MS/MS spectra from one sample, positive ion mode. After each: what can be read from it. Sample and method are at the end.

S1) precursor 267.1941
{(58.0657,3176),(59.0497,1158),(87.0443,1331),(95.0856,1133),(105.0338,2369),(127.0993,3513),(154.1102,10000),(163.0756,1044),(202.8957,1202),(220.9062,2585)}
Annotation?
By mass alone: 95.0856 C7H11+, 87.0443 C4H7O2+, 59.0497 C3H7O+, 58.0657 C3H8N+. Retention 226 s.

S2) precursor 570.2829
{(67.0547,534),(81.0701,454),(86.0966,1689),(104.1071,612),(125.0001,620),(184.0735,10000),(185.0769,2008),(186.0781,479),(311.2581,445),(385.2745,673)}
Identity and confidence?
A weak lead: LPS 22:6, C28H44NO9P, [M+H]+. This spectrum alone may not be enough to confirm it. (p = 0.58). Retention 292 s.
Peak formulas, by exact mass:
  m/z 67.0547 C5H7+
  m/z 81.0701 C6H9+
  m/z 86.0966 C5H12N+
  m/z 104.1071 C5H14NO+
  m/z 125.0001 C2H6O4P+
  m/z 184.0735 C5H15NO4P+
  m/z 311.2581 C19H35O3+
  m/z 385.2745 C25H37O3+

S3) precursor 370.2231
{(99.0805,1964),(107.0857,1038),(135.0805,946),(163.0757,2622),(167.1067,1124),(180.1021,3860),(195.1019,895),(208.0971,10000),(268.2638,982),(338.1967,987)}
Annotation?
Tentative formulas, best first: C19H32NO6+ (score 0.73, explains 88%). Assuming C19H32NO6+: main product ions: 338.1967 C18H28NO5+, 208.0971 C11H14NO3+, 195.1019 C11H15O3+, 180.1021 C10H14NO2+, 167.1067 C10H15O2+, 163.0757 C10H11O2+, 135.0805 C9H11O+, 107.0857 C8H11+, 99.0805 C6H11O+. Retention 224 s.

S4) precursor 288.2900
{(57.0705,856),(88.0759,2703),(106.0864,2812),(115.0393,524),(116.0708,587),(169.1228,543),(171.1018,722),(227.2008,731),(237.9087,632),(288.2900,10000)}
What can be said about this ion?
Composition C17H38NO2+; not identified further. (p = 0.99). Retention 253 s.
Candidates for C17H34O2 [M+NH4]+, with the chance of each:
  Methyl hexadecanoate, CCCCCCCCCCCCCCCC(=O)OC: 26%
  FA 17:0, CCCCCCCCCCCCCCCCC(=O)O: 17%
  not listed: 57%
Peak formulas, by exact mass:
  m/z 57.0705 C4H9+
  m/z 88.0759 C4H10NO+
  m/z 106.0864 C4H12NO2+
  m/z 288.2900 C17H38NO2+ precursor

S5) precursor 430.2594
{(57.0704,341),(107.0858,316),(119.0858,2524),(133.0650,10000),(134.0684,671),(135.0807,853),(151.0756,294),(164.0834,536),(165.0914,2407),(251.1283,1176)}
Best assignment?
Ion formula probably C25H36NO5+. This ion alone may not settle the call. (p = 0.54). Retention 289 s.
Peak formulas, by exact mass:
  m/z 119.0858 C9H11+
  m/z 133.0650 C9H9O+
  m/z 135.0807 C9H11O+
  m/z 165.0914 C10H13O2+
  m/z 251.1283 C14H19O4+

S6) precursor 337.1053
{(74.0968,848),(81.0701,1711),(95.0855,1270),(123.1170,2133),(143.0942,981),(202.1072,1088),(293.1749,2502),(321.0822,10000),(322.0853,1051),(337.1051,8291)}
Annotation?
Ion formula probably C18H18NaO5+. This scan alone may not settle the call. Retention 230 s.

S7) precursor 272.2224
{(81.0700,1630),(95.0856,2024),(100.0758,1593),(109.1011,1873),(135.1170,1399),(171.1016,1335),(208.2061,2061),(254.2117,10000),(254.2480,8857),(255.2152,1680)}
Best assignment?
[M+H]+ of C15H29NO3; a weak lead is Gly-C13:0, CCCCCCCCCCCCC(=O)NCC(=O)O or something close to it. (p = 0.52). Retention 249 s.
Peak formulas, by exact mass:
  m/z 81.0700 C6H9+
  m/z 95.0856 C7H11+
  m/z 100.0758 C5H10NO+
  m/z 109.1011 C8H13+
  m/z 135.1170 C10H15+
  m/z 171.1016 C9H15O3+
  m/z 208.2061 C14H26N+ (CH2O2 + H2O lost)
  m/z 254.2117 C15H28NO2+ (H2O lost)

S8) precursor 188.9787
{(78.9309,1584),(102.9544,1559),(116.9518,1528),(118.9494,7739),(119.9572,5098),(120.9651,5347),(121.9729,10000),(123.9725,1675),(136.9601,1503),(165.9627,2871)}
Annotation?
Likely inorganic or metal-containing ion. (p = 0.80). Retention 224 s.

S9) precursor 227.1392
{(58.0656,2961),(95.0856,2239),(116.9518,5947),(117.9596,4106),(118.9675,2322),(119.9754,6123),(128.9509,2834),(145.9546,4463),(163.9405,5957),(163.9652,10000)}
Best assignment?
Ion formula probably C11H19N2O3+. This spectrum alone may not be enough to confirm it. Much of the strong signal is not assigned to this ion. Retention 268 s.

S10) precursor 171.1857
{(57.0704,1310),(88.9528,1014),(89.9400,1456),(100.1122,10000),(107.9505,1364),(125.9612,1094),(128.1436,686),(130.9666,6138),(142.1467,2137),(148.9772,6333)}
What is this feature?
Composition C10H23N2+; not identified further. This scan alone may not settle the call. Much of the strong signal is not assigned to this ion. Retention 279 s.

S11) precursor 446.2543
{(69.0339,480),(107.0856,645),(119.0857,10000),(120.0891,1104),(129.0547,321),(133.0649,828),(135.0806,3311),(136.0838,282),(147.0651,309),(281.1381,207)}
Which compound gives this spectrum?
Likely formula C25H32O6 ([M+NH4]+, ion C25H36NO6+). (p = 0.88). Retention 250 s.
Candidates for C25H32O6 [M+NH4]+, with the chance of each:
  Cc1ccc(C2OC(C(O)CO)C3OC(c4ccc(C)c(C)c4)OC(C)C3O2)cc1C: 13%
  Cc1ccc(C2OC3COC(c4ccc(C(C)C)cc4)OC3C(C(O)CO)O2)cc1C: 9%
  Cc1ccc(C2OCC3OC(c4ccc(C(C)C)cc4)OC(C(O)CO)C3O2)cc1C: 5%
  not listed: 73%
Peak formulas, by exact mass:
  m/z 69.0339 C4H5O+
  m/z 107.0856 C8H11+
  m/z 119.0857 C9H11+
  m/z 133.0649 C9H9O+
  m/z 135.0806 C9H11O+

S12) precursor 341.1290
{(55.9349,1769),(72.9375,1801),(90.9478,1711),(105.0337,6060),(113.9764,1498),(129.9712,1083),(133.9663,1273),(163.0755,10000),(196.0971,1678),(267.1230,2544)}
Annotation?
Likely iron adduct ion: FeC15H27NO4+. (p = 0.68). Retention 263 s.

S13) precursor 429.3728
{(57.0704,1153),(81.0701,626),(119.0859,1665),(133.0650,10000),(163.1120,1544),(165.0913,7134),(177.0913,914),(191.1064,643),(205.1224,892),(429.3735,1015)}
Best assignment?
Likely formula C29H48O2 ([M+H]+, ion C29H49O2+). (p = 0.77). Retention 261 s.
Candidates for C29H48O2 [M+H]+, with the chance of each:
  Cc1c(C)c2c(c(C)c1O)C=CC(C)(CCCC(C)CCCC(C)CCCC(C)C)O2: 30%
  not listed: 70%
Peak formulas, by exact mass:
  m/z 57.0704 C4H9+
  m/z 81.0701 C6H9+
  m/z 119.0859 C9H11+
  m/z 133.0650 C9H9O+
  m/z 163.1120 C11H15O+
  m/z 165.0913 C10H13O2+
  m/z 177.0913 C11H13O2+
  m/z 191.1064 C12H15O2+
  m/z 205.1224 C13H17O2+
  m/z 429.3735 C29H49O2+ precursor

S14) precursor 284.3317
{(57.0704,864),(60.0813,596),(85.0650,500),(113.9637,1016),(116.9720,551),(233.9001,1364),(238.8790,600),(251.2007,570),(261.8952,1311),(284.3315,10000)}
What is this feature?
Ion formula probably C19H42N+. This scan alone may not settle the call. Retention 286 s.

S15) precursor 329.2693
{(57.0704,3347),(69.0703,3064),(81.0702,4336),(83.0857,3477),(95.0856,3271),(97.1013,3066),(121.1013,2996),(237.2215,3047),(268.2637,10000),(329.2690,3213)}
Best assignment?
Composition C19H37O4+; not identified further. (p = 1.00). Retention 272 s.
Peak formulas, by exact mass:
  m/z 57.0704 C4H9+
  m/z 69.0703 C5H9+
  m/z 81.0702 C6H9+
  m/z 83.0857 C6H11+
  m/z 95.0856 C7H11+
  m/z 97.1013 C7H13+
  m/z 121.1013 C9H13+
  m/z 237.2215 C16H29O+ (C3H8O3 lost)
  m/z 329.2690 C19H37O4+ precursor

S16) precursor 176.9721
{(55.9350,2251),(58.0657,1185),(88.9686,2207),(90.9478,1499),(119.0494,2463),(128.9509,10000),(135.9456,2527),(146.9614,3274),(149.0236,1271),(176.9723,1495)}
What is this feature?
Likely inorganic or metal-containing ion. (p = 0.80). Retention 234 s.

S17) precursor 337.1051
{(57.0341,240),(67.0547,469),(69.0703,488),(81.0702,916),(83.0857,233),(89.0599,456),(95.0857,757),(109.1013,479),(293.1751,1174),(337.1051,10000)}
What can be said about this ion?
Likely formula C18H18O5 ([M+Na]+, ion C18H18NaO5+). (p = 0.72). Retention 289 s.
Peak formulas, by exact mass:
  m/z 57.0341 C3H5O+
  m/z 67.0547 C5H7+
  m/z 69.0703 C5H9+
  m/z 81.0702 C6H9+
  m/z 83.0857 C6H11+
  m/z 95.0857 C7H11+
  m/z 109.1013 C8H13+
  m/z 337.1051 C18H18NaO5+ precursor

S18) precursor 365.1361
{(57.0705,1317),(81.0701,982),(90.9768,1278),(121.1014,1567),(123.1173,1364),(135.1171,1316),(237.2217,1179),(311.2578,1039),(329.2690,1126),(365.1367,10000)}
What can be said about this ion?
Ion formula probably C20H22NaO5+. (p = 0.55). Retention 288 s.
Peak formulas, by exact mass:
  m/z 57.0705 C4H9+
  m/z 81.0701 C6H9+
  m/z 121.1014 C9H13+
  m/z 123.1173 C9H15+
  m/z 135.1171 C10H15+
  m/z 365.1367 C20H22NaO5+ precursor

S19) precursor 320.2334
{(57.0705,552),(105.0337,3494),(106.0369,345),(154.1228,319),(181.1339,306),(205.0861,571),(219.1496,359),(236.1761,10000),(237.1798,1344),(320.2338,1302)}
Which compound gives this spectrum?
Tentative formulas, best first: C18H30N3O2+ (score 0.29, explains 78%). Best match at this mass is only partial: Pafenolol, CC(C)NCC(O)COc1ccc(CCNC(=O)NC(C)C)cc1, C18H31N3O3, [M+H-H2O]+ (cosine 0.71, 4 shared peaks). Retention 265 s.

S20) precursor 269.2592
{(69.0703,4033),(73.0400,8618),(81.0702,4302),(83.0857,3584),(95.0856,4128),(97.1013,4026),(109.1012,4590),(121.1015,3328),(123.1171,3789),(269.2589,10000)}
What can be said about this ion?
Likely formula C16H32N2O ([M+H]+, ion C16H33N2O+). (p = 0.76). Retention 294 s.
Peak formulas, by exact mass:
  m/z 69.0703 C5H9+
  m/z 73.0400 C2H5N2O+
  m/z 81.0702 C6H9+
  m/z 83.0857 C6H11+
  m/z 95.0856 C7H11+
  m/z 97.1013 C7H13+
  m/z 109.1012 C8H13+
  m/z 121.1015 C9H13+
  m/z 123.1171 C9H15+
  m/z 269.2589 C16H33N2O+ precursor

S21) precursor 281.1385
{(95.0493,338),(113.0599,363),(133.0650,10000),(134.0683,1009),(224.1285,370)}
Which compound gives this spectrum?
Likely formula C15H20O5 ([M+H]+, ion C15H21O5+). (p = 0.86). Retention 291 s.
Peak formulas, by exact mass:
  m/z 133.0650 C9H9O+

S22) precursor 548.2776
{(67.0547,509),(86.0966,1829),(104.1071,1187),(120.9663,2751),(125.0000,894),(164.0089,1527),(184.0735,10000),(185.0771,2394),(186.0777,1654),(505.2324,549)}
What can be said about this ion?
By mass alone: 104.1071 C5H14NO+, 86.0966 C5H12N+, 67.0547 C5H7+. Retention 290 s.

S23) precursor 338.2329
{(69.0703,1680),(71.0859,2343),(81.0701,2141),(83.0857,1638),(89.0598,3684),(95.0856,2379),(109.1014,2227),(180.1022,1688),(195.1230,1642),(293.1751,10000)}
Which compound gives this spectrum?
Likely formula C19H28O4 ([M+NH4]+, ion C19H32NO4+). (p = 0.83). Retention 292 s.
Peak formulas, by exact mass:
  m/z 69.0703 C5H9+
  m/z 71.0859 C5H11+
  m/z 81.0701 C6H9+
  m/z 83.0857 C6H11+
  m/z 95.0856 C7H11+
  m/z 109.1014 C8H13+
  m/z 180.1022 C10H14NO2+
  m/z 293.1751 C17H25O4+ (C2H7N lost)

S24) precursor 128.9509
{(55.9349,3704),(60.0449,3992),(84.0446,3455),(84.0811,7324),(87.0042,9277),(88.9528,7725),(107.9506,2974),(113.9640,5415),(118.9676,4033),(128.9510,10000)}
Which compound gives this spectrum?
No confident match or formula. Retention 266 s.

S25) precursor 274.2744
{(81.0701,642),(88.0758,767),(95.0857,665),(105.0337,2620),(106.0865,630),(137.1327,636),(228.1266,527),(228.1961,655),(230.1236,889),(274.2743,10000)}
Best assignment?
Ion formula probably C16H36NO2+. Retention 224 s.

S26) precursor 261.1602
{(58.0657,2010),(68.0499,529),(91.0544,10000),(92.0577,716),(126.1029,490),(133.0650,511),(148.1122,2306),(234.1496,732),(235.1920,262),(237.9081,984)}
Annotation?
Likely formula C15H20N2O2 ([M+H]+, ion C15H21N2O2+). (p = 0.71). Retention 253 s.
Peak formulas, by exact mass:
  m/z 58.0657 C3H8N+
  m/z 68.0499 C4H6N+
  m/z 91.0544 C7H7+
  m/z 133.0650 C9H9O+
  m/z 148.1122 C10H14N+
  m/z 234.1496 C14H20NO2+ (HCN lost)

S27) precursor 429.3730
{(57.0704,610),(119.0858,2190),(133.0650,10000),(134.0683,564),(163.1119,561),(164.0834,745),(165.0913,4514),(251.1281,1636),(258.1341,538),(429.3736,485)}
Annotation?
Likely formula C29H48O2 ([M+H]+, ion C29H49O2+). (p = 0.77). Retention 292 s.
Candidates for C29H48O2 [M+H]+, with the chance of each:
  Cc1c(C)c2c(c(C)c1O)C=CC(C)(CCCC(C)CCCC(C)CCCC(C)C)O2: 30%
  not listed: 70%
Peak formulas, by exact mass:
  m/z 57.0704 C4H9+
  m/z 119.0858 C9H11+
  m/z 133.0650 C9H9O+
  m/z 163.1119 C11H15O+
  m/z 165.0913 C10H13O2+
  m/z 429.3736 C29H49O2+ precursor

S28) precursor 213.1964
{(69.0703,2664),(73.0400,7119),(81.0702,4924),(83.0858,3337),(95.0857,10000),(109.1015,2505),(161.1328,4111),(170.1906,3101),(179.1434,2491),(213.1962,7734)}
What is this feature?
Likely formula C12H24N2O ([M+H]+, ion C12H25N2O+). (p = 0.78). Retention 219 s.
Candidates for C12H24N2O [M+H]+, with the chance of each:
  C=CCCCCCCCCCNC(N)=O (in silico): 20%
  not listed: 80%
Peak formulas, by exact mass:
  m/z 69.0703 C5H9+
  m/z 73.0400 C2H5N2O+
  m/z 81.0702 C6H9+
  m/z 83.0858 C6H11+
  m/z 95.0857 C7H11+
  m/z 109.1015 C8H13+
  m/z 170.1906 C11H24N+ (HNCO lost)
  m/z 213.1962 C12H25N2O+ precursor

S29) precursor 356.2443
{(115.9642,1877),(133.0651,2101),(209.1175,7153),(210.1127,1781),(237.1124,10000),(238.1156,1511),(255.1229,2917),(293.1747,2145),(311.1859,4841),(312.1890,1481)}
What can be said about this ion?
Mass differences fit C2H7N to 311.1859. Tentative formulas, best first: C19H34NO5+ (score 0.14, explains 57%). Retention 260 s.

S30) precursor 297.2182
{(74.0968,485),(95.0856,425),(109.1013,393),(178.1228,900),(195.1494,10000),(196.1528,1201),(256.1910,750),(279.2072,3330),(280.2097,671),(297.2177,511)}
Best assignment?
Composition C16H29N2O3+; not identified further. This scan alone may not settle the call. (p = 0.90). Retention 223 s.
Peak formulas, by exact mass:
  m/z 74.0968 C4H12N+
  m/z 95.0856 C7H11+
  m/z 178.1228 C11H16NO+
  m/z 195.1494 C11H19N2O+
  m/z 256.1910 C14H26NO3+ (C2H3N lost)
  m/z 279.2072 C16H27N2O2+ (H2O lost)
  m/z 297.2177 C16H29N2O3+ precursor

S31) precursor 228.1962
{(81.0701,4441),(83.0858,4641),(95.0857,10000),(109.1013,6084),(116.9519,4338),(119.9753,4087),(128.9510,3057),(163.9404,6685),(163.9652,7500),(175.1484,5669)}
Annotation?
[M+H]+ of C13H25NO2; a weak lead is 1-(heptan-2-ylamino)cyclopentane-1-carboxylic acid, CCCCCC(C)NC1(C(=O)O)CCCC1 or something close to it. (p = 0.58). Retention 241 s.
Candidates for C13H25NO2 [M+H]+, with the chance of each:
  1-(heptan-2-ylamino)cyclopentane-1-carboxylic acid, CCCCCC(C)NC1(C(=O)O)CCCC1: 45%
  not listed: 55%
Peak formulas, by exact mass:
  m/z 81.0701 C6H9+
  m/z 83.0858 C6H11+
  m/z 95.0857 C7H11+
  m/z 109.1013 C8H13+
  m/z 175.1484 C13H19+ (2 H2O + NH3 lost)

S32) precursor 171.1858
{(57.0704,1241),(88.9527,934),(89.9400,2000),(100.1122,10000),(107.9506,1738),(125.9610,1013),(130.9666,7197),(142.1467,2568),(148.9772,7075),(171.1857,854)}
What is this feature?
Likely formula C10H22N2 ([M+H]+, ion C10H23N2+). Much of the strong signal is not assigned to this ion. Retention 231 s.

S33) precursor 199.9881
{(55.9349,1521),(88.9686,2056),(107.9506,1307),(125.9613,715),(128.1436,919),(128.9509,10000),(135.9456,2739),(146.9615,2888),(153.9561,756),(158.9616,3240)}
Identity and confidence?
Likely inorganic or metal-containing ion. (p = 0.80). Retention 248 s.

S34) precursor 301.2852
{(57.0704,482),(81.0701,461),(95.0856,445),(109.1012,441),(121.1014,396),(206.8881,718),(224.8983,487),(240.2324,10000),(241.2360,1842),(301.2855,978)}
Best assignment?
Likely lauramidopropyl dimethylamine oxide, CCCCCCCCCCCC(=O)NCCC[N+](C)(C)[O-] or a close isomer (C17H36N2O2, [M+H]+). Likely class: Fatty Acyls. (p = 0.72). Retention 243 s.
Candidates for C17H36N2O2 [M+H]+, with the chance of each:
  lauramidopropyl dimethylamine oxide, CCCCCCCCCCCC(=O)NCCC[N+](C)(C)[O-]: 72%
  not listed: 28%
Peak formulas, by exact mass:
  m/z 57.0704 C4H9+
  m/z 81.0701 C6H9+
  m/z 95.0856 C7H11+
  m/z 109.1012 C8H13+
  m/z 240.2324 C15H30NO+ (C2H7NO lost)
  m/z 301.2855 C17H37N2O2+ precursor

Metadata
Organism or sample type: Mus musculus
Mass spectrometer: Q Exactive
Study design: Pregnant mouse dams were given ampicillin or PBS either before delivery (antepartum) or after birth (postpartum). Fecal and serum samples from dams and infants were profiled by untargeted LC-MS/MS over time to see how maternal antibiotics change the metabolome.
Method: C18 positive mode DDA Q Exactive
Dataset: Maternal Infant Mouse Antibiotics
Accession: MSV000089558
